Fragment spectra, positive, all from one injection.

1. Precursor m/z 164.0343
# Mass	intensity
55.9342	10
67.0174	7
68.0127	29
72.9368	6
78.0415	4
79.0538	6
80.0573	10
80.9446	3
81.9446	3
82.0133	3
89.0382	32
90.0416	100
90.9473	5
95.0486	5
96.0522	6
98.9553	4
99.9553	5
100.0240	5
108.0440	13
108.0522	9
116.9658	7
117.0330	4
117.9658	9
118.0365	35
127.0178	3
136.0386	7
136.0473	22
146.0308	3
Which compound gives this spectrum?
Composition C8H6NO3+; not identified further. This scan alone may not settle the call. Much of the strong signal is not assigned to this ion. tR 194 s.

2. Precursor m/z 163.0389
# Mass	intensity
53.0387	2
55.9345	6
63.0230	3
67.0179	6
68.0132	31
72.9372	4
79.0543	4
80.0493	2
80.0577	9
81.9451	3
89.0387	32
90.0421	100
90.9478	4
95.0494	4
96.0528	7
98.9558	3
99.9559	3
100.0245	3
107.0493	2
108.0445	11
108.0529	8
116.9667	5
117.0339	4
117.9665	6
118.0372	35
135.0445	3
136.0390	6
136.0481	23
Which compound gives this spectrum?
Best ion formula, uncertain: C9H7O3+. Possibly formed in the source. Much of the strong signal is not assigned to this ion. tR 194 s.

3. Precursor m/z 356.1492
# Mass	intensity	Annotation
89.0382	6	C7H5+
117.0335	5	C8H5O+
135.0437	14	C8H7O2+
136.0476	14
145.0280	12	C9H5O2+
146.0317	14
163.0387	90	C9H7O3+
164.0421	100
251.0702	5	C16H11O3+
253.0171	5
253.0849	8	C16H13O3+
279.0659	10
281.0809	11	C17H13O4+ loss of C3H9NO
311.0914	33	C18H15O5+ loss of C2H7N
313.1068	5	C18H17O5+ loss of C2H5N
356.1490	11	precursor
Identity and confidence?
Best ion formula, uncertain: C20H22NO5+. tR 196 s.

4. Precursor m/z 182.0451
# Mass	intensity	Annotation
53.0384	11	C4H5+
55.0541	7
55.9451	5
67.0175	7	C4H3O+
68.0128	13	C3H2NO+
70.0648	5
80.0491	46	C5H6N+
80.9447	10
81.0331	49	C5H5O+
83.0853	4
96.0440	5	C5H6NO+ loss of C3H2O3
97.0521	3
98.0596	20	C5H8NO+ loss of C3O3
98.9552	26
108.0440	76	C6H6NO+ loss of C2H2O3
109.0281	11	C6H5O2+ loss of C2H3NO2
112.9708	6
116.9658	64
117.9455	3
124.0390	17	C6H6NO2+ loss of C2H2O2
125.0467	7
126.0546	100	C6H8NO2+ loss of C2O2
130.9814	28
136.0389	38	C7H6NO2+ loss of CH2O2
139.9819	12
153.0419	6
154.0493	12	C7H8NO3+ loss of CO
164.0338	7	C8H6NO3+ loss of H2O
Annotation?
C8H8NO4+; most likely C8H7NO4 as [M+H]+. No structure assigned. tR 193 s.
Chance of each structure for C8H7NO4 [M+H]+: O=C1Nc2ccc(O)cc2OC1O: 0.23; something else: 0.77

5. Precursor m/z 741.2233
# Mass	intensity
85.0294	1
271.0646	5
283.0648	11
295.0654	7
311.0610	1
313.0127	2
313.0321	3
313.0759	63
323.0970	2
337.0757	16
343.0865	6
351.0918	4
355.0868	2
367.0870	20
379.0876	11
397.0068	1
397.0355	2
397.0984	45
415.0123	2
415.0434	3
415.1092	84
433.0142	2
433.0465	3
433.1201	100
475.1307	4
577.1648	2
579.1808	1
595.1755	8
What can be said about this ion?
Composition C33H41O19+; not identified further. tR 220 s.

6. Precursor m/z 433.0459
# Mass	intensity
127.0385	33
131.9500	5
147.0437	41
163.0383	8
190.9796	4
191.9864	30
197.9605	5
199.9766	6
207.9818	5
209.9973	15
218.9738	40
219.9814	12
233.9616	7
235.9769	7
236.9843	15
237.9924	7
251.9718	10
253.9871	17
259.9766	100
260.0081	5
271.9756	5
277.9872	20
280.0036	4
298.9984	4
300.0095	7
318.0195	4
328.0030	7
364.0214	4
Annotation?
Likely metal adduct ion. tR 193 s.

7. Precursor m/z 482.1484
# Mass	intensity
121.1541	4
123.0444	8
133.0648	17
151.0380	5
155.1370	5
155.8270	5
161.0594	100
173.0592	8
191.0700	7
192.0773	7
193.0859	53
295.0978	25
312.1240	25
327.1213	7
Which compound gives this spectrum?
Formula candidates: C22H28NO9S+ (88% of fragment height). Assuming C22H28NO9S+: fragment formulas: 327.1213 C19H19O5+, 295.0978 C15H19O4S+, 193.0859 C11H13O3+, 191.0700 C11H11O3+, 173.0592 C11H9O2+, 161.0594 C10H9O2+, 151.0380 C8H7O3+, 133.0648 C9H9O+, 123.0444 C7H7O2+. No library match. tR 201 s.

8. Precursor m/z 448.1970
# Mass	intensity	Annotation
73.0963	3
85.0281	4	C4H5O2+
107.0489	35	C7H7O+
121.0646	4
137.0590	5	C8H9O2+
143.0489	10	C10H7O+
145.0642	7	C10H9O+
147.0435	8	C9H7O2+
150.8970	3
161.0595	4
175.0746	4
177.0544	6	C10H9O3+
178.0854	9	C10H12NO2+
237.0926	6
243.0872	3
255.1018	10	C16H15O3+
269.1171	27	C17H17O3+
286.1063	8	C16H16NO4+
286.1436	100	C17H20NO3+
286.1800	5	C18H24NO2+
What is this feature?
[M+H]+ of C23H29NO8; a weak lead is COc1cc2c(cc1O)C(Cc1ccc(OC3OC(CO)C(O)C(O)C3O)cc1)NCC2 or something close to it. tR 218 s.

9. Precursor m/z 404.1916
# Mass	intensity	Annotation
69.0333	3
81.0334	1
85.0283	11	C4H5O2+
87.0439	2
97.0284	4
109.0281	1
123.0437	2
125.0232	5	C6H5O3+
127.0388	2
135.0441	7	C8H7O2+
139.0389	6	C7H7O3+
151.0389	100	C8H7O3+
152.0467	5
153.0546	15	C8H9O3+
167.0703	21	C9H11O3+
169.0501	3
179.0705	21	C10H11O3+
181.0860	10	C10H13O3+
197.0809	28	C10H13O4+
197.1017	1
Annotation?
Best ion formula, uncertain: C18H30NO9+. tR 209 s.

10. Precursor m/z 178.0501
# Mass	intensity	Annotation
55.9346	30
56.9350	10
58.0653	19
59.0731	3
65.0387	4
71.9638	3
72.9373	12
72.9612	5
88.0218	5
90.9480	11
91.0545	63	C7H7+ loss of C2HNO3
92.0498	12	C6H6N+ loss of C3H2O3
94.0653	21	C6H8N+ loss of C3O3
104.0498	26	C7H6N+ loss of C2H2O3
119.0498	21	C8H7O+ loss of CHNO2
120.0449	100	C7H6NO+ loss of C2H2O2
122.0606	43	C7H8NO+ loss of C2O2
123.0438	3
132.0450	48	C8H6NO+ loss of CH2O2
147.0015	3
148.0401	22
150.0556	12
172.9532	4
Identity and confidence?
Best ion formula, uncertain: C9H8NO3+. The call may need more than this one scan. tR 186 s.

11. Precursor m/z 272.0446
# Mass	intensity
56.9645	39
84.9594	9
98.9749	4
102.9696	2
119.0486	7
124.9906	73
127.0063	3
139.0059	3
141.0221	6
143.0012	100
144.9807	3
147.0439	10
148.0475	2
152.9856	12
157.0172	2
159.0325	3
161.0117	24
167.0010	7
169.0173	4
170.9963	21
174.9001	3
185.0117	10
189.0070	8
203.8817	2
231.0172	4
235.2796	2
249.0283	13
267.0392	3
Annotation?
Probably not a sample metabolite as such: calcium adduct ion, CaC9H14NO6+. tR 192 s.

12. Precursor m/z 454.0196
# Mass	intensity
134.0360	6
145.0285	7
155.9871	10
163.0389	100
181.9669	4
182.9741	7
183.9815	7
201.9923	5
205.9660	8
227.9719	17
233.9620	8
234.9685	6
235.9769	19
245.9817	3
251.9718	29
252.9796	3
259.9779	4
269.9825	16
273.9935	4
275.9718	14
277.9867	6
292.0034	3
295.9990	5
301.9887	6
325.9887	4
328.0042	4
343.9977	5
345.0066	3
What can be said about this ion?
Probably not a sample metabolite as such: calcium adduct ion, CaC12H18N2O12S+. tR 195 s.

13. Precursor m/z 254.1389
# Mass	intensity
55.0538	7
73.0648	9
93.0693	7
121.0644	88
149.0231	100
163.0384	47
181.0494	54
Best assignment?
Best ion formula, uncertain: C13H20NO4+. Much of the strong signal is not assigned to this ion. tR 216 s.

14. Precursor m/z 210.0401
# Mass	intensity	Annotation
53.0387	4
55.0543	3
56.9648	3
67.0180	3
68.0132	24	C3H2NO+
80.0496	15	C5H6N+
81.0337	21	C5H5O+
91.0544	7	C7H7+
95.0130	5	C5H3O2+
98.0603	10
98.9558	10
108.0447	47	C6H6NO+
109.0287	8	C6H5O2+
116.9666	17
119.0499	7
120.0524	4
121.0289	11	C7H5O2+ loss of C2H3NO3
124.0394	7	C6H6NO2+ loss of C3H2O3
124.9915	3
125.0475	3
126.0554	58	C6H8NO2+ loss of C3O3
136.0399	100	C7H6NO2+ loss of C2H2O3
143.0020	5
144.9621	3
147.0444	4
151.0399	3
154.0505	13
164.0350	37
Annotation?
C9H8NO5+; most likely C9H7NO5 as [M+H]+. No structure assigned. tR 193 s.

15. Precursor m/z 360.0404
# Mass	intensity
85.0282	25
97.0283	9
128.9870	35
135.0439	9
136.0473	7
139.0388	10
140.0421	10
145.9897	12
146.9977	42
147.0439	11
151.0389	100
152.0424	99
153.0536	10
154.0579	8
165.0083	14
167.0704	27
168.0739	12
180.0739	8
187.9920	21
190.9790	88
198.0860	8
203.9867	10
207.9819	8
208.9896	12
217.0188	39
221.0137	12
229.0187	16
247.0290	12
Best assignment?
Low-mass fragments fit 167.0704 C9H11O3+, 139.0388 C7H7O3+, 97.0283 C5H5O2+, 85.0282 C4H5O2+. No confident formula. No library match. tR 208 s.

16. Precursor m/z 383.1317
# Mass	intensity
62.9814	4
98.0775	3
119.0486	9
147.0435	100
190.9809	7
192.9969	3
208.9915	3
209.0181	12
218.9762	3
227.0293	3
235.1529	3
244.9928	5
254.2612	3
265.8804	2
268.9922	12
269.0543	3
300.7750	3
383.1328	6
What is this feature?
Formula candidates: C16H24NaO9+ (57% of fragment height). Top candidate: [M+Na]+ of C16H24O9. Assuming C16H24NaO9+: assigned ions: 190.9809 C5H3O8+, 147.0435 C9H7O2+, 119.0486 C8H7O+. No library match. tR 191 s.

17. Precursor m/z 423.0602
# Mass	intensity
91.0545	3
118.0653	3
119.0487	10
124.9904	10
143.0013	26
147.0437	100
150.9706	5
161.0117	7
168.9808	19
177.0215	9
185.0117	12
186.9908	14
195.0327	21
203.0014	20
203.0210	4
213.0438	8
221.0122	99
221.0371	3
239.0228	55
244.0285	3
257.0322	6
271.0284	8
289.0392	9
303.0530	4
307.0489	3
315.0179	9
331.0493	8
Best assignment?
Formula candidates: C16H15N4O8S+ (97% of fragment height). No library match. tR 192 s.

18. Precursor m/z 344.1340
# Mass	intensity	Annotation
61.0281	1
69.0332	3
85.0281	14	C4H5O2+
91.0539	1
97.0281	3
109.0281	1
119.0489	5	C8H7O+
123.0438	2
127.0388	2
147.0438	100	C9H7O2+
165.0546	10	C9H9O3+
What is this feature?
[M+NH4]+ of C15H18O8; a weak lead is Coumaroyl Hexoside, O=C(C=Cc1ccc(O)cc1)OC1OC(CO)C(O)C(O)C1O or something close to it. Likely class: Cinnamic acids and derivatives. tR 204 s.
Chance of each structure for C15H18O8 [M+NH4]+: Coumaroyl Hexoside, O=C(C=Cc1ccc(O)cc1)OC1OC(CO)C(O)C(O)C1O: 0.55; O=C(C=Cc1ccccc1O)OC1OC(CO)C(O)C(O)C1O: 0.05; O=C(C=Cc1ccc(O)cc1)OCC1OC(O)C(O)C(O)C1O: 0.04; O=C(O)C=Cc1ccc(OC2OC(CO)C(O)C(O)C2O)cc1: 0.04; something else: 0.32

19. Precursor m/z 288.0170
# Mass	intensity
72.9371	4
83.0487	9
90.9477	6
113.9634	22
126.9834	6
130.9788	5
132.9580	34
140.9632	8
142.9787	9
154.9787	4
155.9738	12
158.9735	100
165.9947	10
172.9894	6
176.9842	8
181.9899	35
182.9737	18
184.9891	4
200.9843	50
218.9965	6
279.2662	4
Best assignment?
Likely inorganic or metal-containing ion. tR 190 s.

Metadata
Source: Piper nigrum
Preparation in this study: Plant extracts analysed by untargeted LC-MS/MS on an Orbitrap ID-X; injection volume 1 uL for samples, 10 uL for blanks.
Sample: method: Orbitrap ID-X, LC-MS/MS
Dataset: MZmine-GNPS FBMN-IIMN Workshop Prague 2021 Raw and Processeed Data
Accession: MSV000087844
